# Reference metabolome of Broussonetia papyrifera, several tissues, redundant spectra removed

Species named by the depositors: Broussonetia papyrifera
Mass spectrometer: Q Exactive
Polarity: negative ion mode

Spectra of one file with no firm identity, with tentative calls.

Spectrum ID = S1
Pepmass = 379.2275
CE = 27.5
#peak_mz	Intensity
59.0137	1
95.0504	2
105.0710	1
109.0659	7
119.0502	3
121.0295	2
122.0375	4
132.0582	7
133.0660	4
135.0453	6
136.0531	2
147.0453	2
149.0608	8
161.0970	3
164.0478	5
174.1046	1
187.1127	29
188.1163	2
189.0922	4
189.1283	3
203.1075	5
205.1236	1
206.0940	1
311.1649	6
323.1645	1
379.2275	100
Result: Neutral losses: C5H8 to 311.1649. Likely formula C25H32O3 ([M-H]-, ion C25H31O3-).

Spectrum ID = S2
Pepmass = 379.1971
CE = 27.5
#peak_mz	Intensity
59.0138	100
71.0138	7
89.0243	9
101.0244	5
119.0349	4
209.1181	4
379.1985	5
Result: Likely formula C17H32O9 ([M-H]-, ion C17H31O9-).
Possible structures for C17H32O9 [M-H]- (probability): CC(CCCCCCC(O)CC(=O)O)OC1OC(CO)C(O)C(O)C1O (in silico) 0.06; O=C(O)CC(O)CCCCCCCCOC1OC(CO)C(O)C(O)C1O (in silico) 0.04; none of these 0.90

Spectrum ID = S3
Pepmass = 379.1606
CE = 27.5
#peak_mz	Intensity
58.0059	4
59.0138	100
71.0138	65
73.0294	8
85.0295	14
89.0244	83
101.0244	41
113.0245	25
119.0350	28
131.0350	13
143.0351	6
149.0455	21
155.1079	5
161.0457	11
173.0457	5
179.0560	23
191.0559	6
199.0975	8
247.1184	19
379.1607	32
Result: Neutral losses: C5H8O4 to 247.1184. [M-H]- of C16H28O10; a weak lead is 3-Methyl-3-butenyl apiosyl-(1->6)-glucoside, C=C(C)CCOC1OC(COC2OCC(O)(CO)C2O)C(O)C(O)C1O or something close to it.
Possible structures for C16H28O10 [M-H]- (probability): 3-Methyl-3-butenyl apiosyl-(1->6)-glucoside, C=C(C)CCOC1OC(COC2OCC(O)(CO)C2O)C(O)C(O)C1O 0.10; none of these 0.90

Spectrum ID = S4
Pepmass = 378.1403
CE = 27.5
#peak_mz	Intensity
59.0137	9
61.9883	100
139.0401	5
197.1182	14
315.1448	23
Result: Fragments with one fitting formula: 139.0401 C7H7O3-, 59.0137 C2H3O2-. No confident formula. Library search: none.

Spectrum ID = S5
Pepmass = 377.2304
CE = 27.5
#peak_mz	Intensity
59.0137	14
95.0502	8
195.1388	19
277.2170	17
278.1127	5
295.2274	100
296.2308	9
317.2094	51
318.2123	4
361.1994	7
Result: Neutral losses: C2H4O2 to 317.2094. Fragments with one fitting formula: 95.0502 C6H7O-, 59.0137 C2H3O2-. No confident formula. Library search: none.

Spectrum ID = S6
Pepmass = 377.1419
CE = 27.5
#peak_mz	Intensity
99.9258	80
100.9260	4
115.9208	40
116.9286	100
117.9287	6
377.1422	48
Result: Reads as iron adduct ion (FeC16H32NO3Cl-).

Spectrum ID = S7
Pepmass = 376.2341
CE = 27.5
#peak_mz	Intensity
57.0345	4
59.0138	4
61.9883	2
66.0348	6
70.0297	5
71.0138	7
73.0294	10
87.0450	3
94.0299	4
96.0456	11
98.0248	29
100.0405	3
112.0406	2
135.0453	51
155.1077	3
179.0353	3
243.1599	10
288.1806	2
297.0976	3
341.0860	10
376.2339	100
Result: Peaks explained: 135.0453 C8H7O2-, 98.0248 C4H4NO2-, 96.0456 C5H6NO-, 73.0294 C3H5O2-, 71.0138 C3H3O2-, 66.0348 C4H4N-. Likely formula C18H35NO7 ([M-H]-, ion C18H34NO7-).
Possible structures for C18H35NO7 [M-H]- (probability): O=C(CCCO)CCCCC(O)CCCC(O)C1NC(CO)C(O)C1O 0.21; COC1NC(C(O)CCCC(O)CCCCC(=O)CCCO)C(O)C1O 0.08; none of these 0.71

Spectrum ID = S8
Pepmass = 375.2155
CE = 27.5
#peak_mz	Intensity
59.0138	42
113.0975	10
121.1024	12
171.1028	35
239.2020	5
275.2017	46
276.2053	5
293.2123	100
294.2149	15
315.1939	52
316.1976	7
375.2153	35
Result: Fragments with one fitting formula: 171.1028 C9H15O3-, 121.1024 C9H13-, 113.0975 C7H13O-, 59.0138 C2H3O2-. No confident formula. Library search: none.
